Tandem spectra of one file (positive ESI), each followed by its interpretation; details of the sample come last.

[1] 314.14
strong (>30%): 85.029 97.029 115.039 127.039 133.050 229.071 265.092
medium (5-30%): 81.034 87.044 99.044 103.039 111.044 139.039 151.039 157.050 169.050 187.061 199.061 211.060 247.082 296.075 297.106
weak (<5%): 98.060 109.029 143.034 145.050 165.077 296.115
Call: Low-mass fragments fit 169.050 C8H9O4+, 157.050 C7H9O4+, 139.039 C7H7O3+, 133.050 C5H9O4+, 127.039 C6H7O3+, 115.039 C5H7O3+, 111.044 C6H7O2+, 103.039 C4H7O3+, 99.044 C5H7O2+, 97.029 C5H5O2+, 87.044 C4H7O2+, 85.029 C4H5O2+, 81.034 C5H5O+. No confident formula. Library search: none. Retention time: 1.0 min.

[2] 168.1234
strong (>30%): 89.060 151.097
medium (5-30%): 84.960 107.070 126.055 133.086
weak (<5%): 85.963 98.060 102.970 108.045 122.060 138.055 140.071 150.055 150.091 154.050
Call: Low-mass fragments fit 151.097 C6H15O4+, 107.070 C4H11O3+. No confident formula. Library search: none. Retention time: 1.1 min.

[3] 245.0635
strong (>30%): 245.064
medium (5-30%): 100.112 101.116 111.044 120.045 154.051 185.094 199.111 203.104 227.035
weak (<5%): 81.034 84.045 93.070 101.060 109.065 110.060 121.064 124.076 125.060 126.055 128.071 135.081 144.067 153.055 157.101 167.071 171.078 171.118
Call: Low-mass fragments fit 157.101 C12H13+, 126.055 C6H8NO2+, 124.076 C7H10NO+, 121.064 C8H9O+, 110.060 C6H8NO+, 101.060 C5H9O2+, 93.070 C7H9+, 84.045 C4H6NO+, 81.034 C5H5O+. No confident formula. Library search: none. Retention time: 1.1 min.

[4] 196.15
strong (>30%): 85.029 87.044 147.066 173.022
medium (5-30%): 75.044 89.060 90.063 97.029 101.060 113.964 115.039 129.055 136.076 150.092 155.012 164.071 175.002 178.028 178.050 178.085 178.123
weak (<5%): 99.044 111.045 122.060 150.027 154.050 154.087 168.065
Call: No confident formula. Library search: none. Retention time: 1.1 min.

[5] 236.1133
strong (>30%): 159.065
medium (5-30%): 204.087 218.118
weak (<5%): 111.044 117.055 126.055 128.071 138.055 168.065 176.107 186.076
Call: Low-mass fragments fit 159.065 C7H11O4+. No confident formula. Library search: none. Retention time: 1.1 min.

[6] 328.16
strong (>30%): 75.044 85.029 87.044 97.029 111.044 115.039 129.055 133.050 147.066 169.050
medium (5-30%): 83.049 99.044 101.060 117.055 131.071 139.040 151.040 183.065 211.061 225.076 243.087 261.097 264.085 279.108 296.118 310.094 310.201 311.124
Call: Low-mass fragments fit 169.050 C8H9O4+, 147.066 C6H11O4+, 139.040 C7H7O3+, 133.050 C5H9O4+, 131.071 C6H11O3+, 117.055 C5H9O3+, 115.039 C5H7O3+, 111.044 C6H7O2+, 101.060 C5H9O2+, 99.044 C5H7O2+, 97.029 C5H5O2+, 87.044 C4H7O2+, 85.029 C4H5O2+, 83.049 C5H7O+, 75.044 C3H7O2+. No confident formula. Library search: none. Retention time: 1.1 min.

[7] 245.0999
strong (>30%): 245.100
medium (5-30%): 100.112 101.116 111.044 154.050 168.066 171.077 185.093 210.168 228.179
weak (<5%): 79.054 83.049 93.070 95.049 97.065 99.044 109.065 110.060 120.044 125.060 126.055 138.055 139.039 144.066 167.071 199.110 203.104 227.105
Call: Low-mass fragments fit 171.077 C7H11N2O3+, 168.066 C8H10NO3+, 139.039 C7H7O3+, 138.055 C7H8NO2+, 126.055 C6H8NO2+, 110.060 C6H8NO+, 109.065 C7H9O+, 95.049 C6H7O+, 93.070 C7H9+, 83.049 C5H7O+, 79.054 C6H7+. No confident formula. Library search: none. Retention time: 1.1 min.

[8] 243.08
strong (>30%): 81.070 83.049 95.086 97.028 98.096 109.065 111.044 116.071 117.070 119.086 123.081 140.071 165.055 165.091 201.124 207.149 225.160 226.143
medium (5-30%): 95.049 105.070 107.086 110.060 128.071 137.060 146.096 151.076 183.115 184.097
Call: Low-mass fragments fit 165.091 C10H13O2+, 151.076 C9H11O2+, 146.096 C10H12N+, 140.071 C7H10NO2+, 137.060 C8H9O2+, 128.071 C6H10NO2+, 123.081 C8H11O+, 119.086 C9H11+, 117.070 C9H9+, 116.071 C5H10NO2+, 111.044 C6H7O2+, 110.060 C6H8NO+, 109.065 C7H9O+, 107.086 C8H11+, 105.070 C8H9+, 98.096 C6H12N+, 97.028 C5H5O2+, 95.086 C7H11+, 95.049 C6H7O+, 83.049 C5H7O+, 81.070 C6H9+. No confident formula. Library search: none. Retention time: 1.1 min.

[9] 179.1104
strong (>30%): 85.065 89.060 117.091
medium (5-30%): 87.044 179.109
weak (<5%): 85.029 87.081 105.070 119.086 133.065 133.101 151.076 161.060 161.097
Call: Low-mass fragments fit 117.091 C6H13O2+, 89.060 C4H9O2+. No confident formula. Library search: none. Retention time: 1.1 min.

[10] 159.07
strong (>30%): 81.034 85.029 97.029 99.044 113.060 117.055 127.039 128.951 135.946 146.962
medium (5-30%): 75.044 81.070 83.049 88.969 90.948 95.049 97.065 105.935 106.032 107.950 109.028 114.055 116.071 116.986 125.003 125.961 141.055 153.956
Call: Likely inorganic or metal-containing ion. This scan alone may not settle the call. Estimated probability 0.78. Retention time: 1.1 min.

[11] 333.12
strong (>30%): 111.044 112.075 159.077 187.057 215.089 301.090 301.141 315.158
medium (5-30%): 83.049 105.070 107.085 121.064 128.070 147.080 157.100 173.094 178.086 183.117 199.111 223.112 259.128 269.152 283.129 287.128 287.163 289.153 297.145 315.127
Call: Low-mass fragments fit 147.080 C10H11O+, 112.075 C6H10NO+, 111.044 C6H7O2+, 105.070 C8H9+, 83.049 C5H7O+. No confident formula. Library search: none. Retention time: 1.2 min.

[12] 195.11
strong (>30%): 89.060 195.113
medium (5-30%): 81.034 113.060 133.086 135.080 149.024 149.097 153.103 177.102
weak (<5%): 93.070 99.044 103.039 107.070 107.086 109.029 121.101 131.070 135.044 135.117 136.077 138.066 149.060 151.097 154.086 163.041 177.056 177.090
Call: Low-mass fragments fit 153.103 C8H13N2O+, 138.066 C6H8N3O+, 133.086 C6H13O3+, 113.060 C6H9O2+, 99.044 C5H7O2+, 89.060 C4H9O2+. No confident formula. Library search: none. Retention time: 1.2 min.

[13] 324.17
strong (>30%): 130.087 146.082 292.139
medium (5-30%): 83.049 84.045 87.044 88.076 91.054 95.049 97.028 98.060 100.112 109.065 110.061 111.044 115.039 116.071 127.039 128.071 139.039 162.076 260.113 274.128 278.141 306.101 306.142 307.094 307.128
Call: Low-mass fragments fit 162.076 C6H12NO4+, 146.082 C6H12NO3+, 130.087 C6H12NO2+, 128.071 C6H10NO2+, 116.071 C5H10NO2+, 115.039 C5H7O3+, 111.044 C6H7O2+, 110.061 C6H8NO+, 109.065 C7H9O+, 100.112 C6H14N+, 98.060 C5H8NO+, 97.028 C5H5O2+, 95.049 C6H7O+, 91.054 C7H7+, 88.076 C4H10NO+, 87.044 C4H7O2+, 84.045 C4H6NO+, 83.049 C5H7O+. No confident formula. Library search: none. Retention time: 1.2 min.

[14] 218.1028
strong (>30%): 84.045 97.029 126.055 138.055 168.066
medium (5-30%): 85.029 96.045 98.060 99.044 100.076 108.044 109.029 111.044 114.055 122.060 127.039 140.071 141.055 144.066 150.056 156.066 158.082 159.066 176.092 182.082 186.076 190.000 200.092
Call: Low-mass fragments fit 159.066 C7H11O4+, 158.082 C7H12NO3+, 156.066 C7H10NO3+, 144.066 C6H10NO3+, 141.055 C7H9O3+, 140.071 C7H10NO2+, 127.039 C6H7O3+, 126.055 C6H8NO2+, 114.055 C5H8NO2+, 111.044 C6H7O2+, 100.076 C5H10NO+, 99.044 C5H7O2+, 98.060 C5H8NO+, 97.029 C5H5O2+, 96.045 C5H6NO+, 85.029 C4H5O2+, 84.045 C4H6NO+. No confident formula. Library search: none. Retention time: 1.2 min.

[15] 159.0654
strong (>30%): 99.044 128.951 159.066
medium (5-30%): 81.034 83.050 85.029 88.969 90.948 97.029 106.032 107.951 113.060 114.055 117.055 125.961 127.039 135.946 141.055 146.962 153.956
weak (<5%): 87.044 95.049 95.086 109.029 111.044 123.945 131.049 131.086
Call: Low-mass fragments fit 141.055 C7H9O3+, 127.039 C6H7O3+, 117.055 C5H9O3+, 114.055 C5H8NO2+, 113.060 C6H9O2+, 111.044 C6H7O2+, 99.044 C5H7O2+, 97.029 C5H5O2+, 95.049 C6H7O+, 87.044 C4H7O2+, 85.029 C4H5O2+, 83.050 C5H7O+, 81.034 C5H5O+. No confident formula. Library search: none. Retention time: 1.2 min.

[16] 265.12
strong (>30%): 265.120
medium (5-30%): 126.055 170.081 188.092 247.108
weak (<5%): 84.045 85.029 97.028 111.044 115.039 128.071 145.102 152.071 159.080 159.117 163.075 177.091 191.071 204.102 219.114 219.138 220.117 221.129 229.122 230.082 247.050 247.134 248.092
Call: Low-mass fragments fit 170.081 C8H12NO3+, 128.071 C6H10NO2+, 126.055 C6H8NO2+, 111.044 C6H7O2+, 97.028 C5H5O2+, 85.029 C4H5O2+, 84.045 C4H6NO+. No confident formula. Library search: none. Retention time: 1.2 min.

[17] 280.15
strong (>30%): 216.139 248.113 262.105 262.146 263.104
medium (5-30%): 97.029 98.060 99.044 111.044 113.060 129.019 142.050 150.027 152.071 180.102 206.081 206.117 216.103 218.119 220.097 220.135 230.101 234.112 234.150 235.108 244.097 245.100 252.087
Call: Low-mass fragments fit 113.060 C6H9O2+, 99.044 C5H7O2+, 98.060 C5H8NO+. No confident formula. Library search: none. Retention time: 1.3 min.

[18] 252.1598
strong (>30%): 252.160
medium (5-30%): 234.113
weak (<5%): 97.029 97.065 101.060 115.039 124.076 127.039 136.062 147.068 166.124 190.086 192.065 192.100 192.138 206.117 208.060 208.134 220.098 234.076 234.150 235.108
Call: No confident formula. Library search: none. Retention time: 1.3 min.

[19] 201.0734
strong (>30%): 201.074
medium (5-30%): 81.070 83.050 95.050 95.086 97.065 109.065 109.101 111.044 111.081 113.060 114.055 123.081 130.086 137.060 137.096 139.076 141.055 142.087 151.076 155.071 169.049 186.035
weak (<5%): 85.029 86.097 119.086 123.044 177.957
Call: No confident formula. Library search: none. Retention time: 1.3 min.

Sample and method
Source given for the study: environmental samples
MS platform: Q Exactive
Preparation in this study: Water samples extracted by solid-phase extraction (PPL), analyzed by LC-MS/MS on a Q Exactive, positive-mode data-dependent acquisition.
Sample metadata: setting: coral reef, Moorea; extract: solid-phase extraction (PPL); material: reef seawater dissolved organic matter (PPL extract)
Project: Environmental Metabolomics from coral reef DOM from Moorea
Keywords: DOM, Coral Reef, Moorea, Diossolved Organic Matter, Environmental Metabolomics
